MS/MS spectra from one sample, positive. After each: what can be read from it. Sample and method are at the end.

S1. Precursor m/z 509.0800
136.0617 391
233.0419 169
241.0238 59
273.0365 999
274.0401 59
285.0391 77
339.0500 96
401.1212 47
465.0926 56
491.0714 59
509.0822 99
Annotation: Tentative formulas, best first: C14H24N4NaO11P2+ 0.27. RT = 153 s

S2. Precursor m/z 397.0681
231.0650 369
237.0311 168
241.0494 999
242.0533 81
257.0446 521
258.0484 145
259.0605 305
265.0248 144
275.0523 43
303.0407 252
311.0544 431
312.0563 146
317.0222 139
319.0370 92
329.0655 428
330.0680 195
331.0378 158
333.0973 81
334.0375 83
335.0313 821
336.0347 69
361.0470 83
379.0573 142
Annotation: Neutral losses: H2O to 379.0573, C5H8O4 to 265.0248. Tentative formulas, best first: C18H18ClO8+ 0.33. RT = 154 s

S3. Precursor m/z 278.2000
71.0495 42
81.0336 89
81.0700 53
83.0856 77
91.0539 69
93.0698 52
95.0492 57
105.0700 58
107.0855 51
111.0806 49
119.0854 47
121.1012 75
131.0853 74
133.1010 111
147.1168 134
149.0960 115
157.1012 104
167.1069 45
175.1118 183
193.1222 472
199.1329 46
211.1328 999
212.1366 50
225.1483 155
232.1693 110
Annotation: Fragments with one fitting formula: 83.0856 C6H11+. RT = 155 s

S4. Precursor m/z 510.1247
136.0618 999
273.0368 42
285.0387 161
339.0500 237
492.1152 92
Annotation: Unknown. RT = 155 s

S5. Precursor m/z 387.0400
162.9713 160 C6H5Cl2O+
213.0543 43 C13H9O3+ (C4H8Cl2O3 lost)
249.0309 111 C13H10ClO3+ (C4H7ClO3 lost)
257.0439 136 C14H9O5+ (C3H8Cl2O lost)
273.0306 72
277.0257 351
295.0361 999 C14H12ClO5+ (C3H5ClO lost)
296.0396 68
305.0568 155 C16H14ClO4+ (CH3ClO2 lost)
311.0544 77
337.0026 62 C16H11Cl2O4+ (CH6O2 lost)
339.0182 56 C16H13Cl2O4+ (CH4O2 lost)
369.0293 119 C17H15Cl2O5+ (H2O lost)
370.0925 80
387.0396 119 C17H17Cl2O6+ precursor
Annotation: Ion formula probably C17H17Cl2O6+. Confidence 0.71. RT = 155 s

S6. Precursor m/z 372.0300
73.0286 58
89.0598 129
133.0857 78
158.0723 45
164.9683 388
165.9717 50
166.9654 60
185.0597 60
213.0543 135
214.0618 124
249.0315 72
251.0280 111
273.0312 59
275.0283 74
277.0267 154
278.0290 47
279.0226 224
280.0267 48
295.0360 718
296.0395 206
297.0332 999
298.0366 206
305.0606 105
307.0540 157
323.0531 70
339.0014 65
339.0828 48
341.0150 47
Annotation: Fragments with one fitting formula: 89.0598 C4H9O2+, 73.0286 C3H5O2+. RT = 155 s

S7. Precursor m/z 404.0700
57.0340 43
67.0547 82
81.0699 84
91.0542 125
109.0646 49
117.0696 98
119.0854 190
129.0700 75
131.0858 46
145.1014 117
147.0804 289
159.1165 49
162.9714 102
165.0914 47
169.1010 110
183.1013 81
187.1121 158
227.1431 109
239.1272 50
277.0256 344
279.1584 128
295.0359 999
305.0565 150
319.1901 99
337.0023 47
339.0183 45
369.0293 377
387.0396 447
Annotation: Fragments with one fitting formula: 169.1010 C13H13+, 145.1014 C11H13+, 129.0700 C10H9+, 119.0854 C9H11+, 117.0696 C9H9+, 91.0542 C7H7+, 81.0699 C6H9+, 67.0547 C5H7+. RT = 156 s

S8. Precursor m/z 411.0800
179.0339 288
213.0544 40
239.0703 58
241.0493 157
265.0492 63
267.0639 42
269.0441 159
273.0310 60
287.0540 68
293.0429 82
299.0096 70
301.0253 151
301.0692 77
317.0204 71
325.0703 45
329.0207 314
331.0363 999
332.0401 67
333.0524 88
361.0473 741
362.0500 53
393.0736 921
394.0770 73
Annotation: Likely metal adduct ion. Confidence 0.65. RT = 156 s

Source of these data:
Source given for the study: environmental samples
Acquired on: Q Exactive
Preparation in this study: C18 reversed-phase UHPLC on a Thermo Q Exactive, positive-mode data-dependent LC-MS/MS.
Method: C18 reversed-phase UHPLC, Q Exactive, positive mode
Data set: EMP 500 Metabolomics
MassIVE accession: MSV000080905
